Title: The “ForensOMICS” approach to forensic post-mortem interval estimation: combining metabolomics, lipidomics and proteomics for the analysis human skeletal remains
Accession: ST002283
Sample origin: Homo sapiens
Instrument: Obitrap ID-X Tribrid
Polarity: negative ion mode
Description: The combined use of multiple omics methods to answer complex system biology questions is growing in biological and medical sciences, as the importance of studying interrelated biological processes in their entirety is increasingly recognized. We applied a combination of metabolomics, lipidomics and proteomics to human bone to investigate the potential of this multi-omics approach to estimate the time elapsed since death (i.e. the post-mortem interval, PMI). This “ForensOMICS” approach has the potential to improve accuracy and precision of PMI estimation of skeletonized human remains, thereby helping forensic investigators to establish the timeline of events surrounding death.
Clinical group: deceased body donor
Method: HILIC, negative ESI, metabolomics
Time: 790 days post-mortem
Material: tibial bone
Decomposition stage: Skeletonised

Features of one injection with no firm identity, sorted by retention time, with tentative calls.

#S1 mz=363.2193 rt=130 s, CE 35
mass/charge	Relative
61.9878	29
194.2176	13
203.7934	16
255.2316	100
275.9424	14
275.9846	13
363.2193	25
Best ion formula, uncertain: C18H35O5S-. Confidence 0.55.
Annotated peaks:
  363.2193 = precursor
  255.2316 = C16H31O2-

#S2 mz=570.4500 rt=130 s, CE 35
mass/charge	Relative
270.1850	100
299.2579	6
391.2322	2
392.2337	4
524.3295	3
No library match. Ranked ion formulas (unconfirmed): C36H60NO4-, score 0.64. Top candidate: [M-H]- of C36H61NO4. Assuming C36H60NO4-: peaks explained: 299.2579 C18H35O3-, 270.1850 C18H24NO-.

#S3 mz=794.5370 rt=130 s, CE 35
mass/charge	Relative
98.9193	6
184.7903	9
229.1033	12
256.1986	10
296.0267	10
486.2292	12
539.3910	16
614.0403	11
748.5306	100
The ion is C40H72N7O9-. A better scan would help confirm this. Confidence 0.97.
Annotated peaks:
  748.5306 = C39H70N7O7- loss of CH2O2
  486.2292 = C19H32N7O8-
  296.0267 = C9H6N5O7-

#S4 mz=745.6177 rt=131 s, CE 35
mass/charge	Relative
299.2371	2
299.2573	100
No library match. Ranked ion formulas (unconfirmed): C43H85O9-, score 0.69.

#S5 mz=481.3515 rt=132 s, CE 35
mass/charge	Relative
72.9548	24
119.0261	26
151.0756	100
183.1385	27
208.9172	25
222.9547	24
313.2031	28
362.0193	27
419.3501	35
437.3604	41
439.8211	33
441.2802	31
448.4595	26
The ion is C28H49O6-. A better scan would help confirm this. Confidence 0.93. The spectrum may be mixed.
Annotated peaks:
  437.3604 = C27H49O4- loss of CO2
  419.3501 = C27H47O3- loss of CH2O3
  313.2031 = C17H29O5-
  183.1385 = C11H19O2-
  151.0756 = C9H11O2-

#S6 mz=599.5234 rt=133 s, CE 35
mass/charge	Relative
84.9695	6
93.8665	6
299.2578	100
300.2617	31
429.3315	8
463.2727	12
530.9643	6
The ion is C36H71O6-. A better scan would help confirm this. Confidence 0.97.
Annotated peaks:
  299.2578 = C18H35O3-

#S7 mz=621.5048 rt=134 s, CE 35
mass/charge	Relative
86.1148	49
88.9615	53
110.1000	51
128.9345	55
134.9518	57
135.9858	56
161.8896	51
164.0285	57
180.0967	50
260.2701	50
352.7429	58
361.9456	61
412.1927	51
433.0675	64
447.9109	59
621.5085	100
The ion is C36H70NaO6-. This ion alone may not settle the call. Much of the strong signal is not assigned to this ion.

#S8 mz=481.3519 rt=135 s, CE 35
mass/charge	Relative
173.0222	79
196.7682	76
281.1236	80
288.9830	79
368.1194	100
The ion is C28H49O6-. A better scan would help confirm this. Much of the strong signal is not assigned to this ion. The spectrum may be mixed.

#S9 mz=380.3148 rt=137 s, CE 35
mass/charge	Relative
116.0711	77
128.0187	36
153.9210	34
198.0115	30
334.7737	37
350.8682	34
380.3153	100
The ion is C23H42NO3-. A better scan would help confirm this. The spectrum may be mixed.

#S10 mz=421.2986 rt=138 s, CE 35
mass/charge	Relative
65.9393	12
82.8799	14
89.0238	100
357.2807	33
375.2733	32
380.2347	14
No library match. No confident formula. Precursor loses CH2O2 + H2O to 357.2807.

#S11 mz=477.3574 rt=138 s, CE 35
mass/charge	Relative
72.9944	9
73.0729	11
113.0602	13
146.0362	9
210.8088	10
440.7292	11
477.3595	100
The ion is C29H49O5-. This ion alone may not settle the call.

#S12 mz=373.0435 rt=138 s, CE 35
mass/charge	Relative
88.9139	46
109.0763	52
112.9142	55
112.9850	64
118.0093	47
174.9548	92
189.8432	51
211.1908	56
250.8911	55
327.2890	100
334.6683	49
Reads as inorganic or metal-containing ion. Confidence 0.65. The spectrum may be mixed.

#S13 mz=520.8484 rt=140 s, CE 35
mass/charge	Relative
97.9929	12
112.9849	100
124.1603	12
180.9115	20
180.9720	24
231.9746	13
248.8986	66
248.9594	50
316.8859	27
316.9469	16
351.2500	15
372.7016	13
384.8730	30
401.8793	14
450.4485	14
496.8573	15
Reads as inorganic or metal-containing ion. Confidence 0.80. The spectrum may be mixed.

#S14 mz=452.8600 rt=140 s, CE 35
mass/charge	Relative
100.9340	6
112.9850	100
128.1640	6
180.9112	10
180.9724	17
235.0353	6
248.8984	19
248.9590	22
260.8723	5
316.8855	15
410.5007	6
Reads as inorganic or metal-containing ion. Confidence 0.80. The spectrum may be mixed.

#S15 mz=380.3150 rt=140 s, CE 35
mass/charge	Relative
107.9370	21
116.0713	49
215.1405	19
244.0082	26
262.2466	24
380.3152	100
Best ion formula, uncertain: C23H42NO3-. A better scan would help confirm this. The spectrum may be mixed.
